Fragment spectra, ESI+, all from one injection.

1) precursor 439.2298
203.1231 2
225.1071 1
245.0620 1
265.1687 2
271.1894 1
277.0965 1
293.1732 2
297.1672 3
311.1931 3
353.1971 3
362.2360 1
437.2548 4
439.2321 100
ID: C21H36NaO8+; most likely C21H36O8 as [M+Na]+. No structure assigned. This ion alone may not settle the call. (p = 0.87). RT = 361 s.
Peak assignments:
225.1071: C10H18NaO4+
271.1894: C15H27O4+
353.1971: C19H29O6+ loss of C2H7NaO2

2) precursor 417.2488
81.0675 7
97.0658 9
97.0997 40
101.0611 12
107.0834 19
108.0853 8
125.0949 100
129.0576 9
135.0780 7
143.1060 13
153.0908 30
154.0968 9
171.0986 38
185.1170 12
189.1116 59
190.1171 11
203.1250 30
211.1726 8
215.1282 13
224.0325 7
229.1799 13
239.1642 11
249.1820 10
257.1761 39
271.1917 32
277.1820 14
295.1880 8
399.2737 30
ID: Mass differences fit C6H10O4 to 271.1917. Fragments with one fitting formula: 97.0997 C7H13+, 97.0658 C6H9O+. RT = 361 s

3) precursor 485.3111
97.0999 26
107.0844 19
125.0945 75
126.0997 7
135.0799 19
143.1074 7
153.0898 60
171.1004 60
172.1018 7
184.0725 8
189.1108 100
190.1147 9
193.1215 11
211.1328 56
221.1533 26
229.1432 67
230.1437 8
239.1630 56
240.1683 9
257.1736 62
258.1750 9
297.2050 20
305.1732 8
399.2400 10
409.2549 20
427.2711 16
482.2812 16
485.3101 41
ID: Ion formula probably C26H45O8+. (p = 0.70). RT = 372 s.
Peak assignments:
97.0999: C7H13+
107.0844: C8H11+
125.0945: C8H13O+
135.0799: C9H11O+
143.1074: C8H15O2+
153.0898: C9H13O2+
171.1004: C9H15O3+
189.1108: C9H17O4+
193.1215: C12H17O2+
211.1328: C12H19O3+
221.1533: C14H21O2+
229.1432: C12H21O4+
239.1630: C14H23O3+
257.1736: C14H25O4+
297.2050: C17H29O4+
409.2549: C23H37O6+ loss of C3H8O2
485.3101: C26H45O8+ precursor

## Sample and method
Organism: Homo sapiens
Mass spectrometer: maXis
Sample metadata: material: plasma
Project: S aureus infection biomarkers
Repository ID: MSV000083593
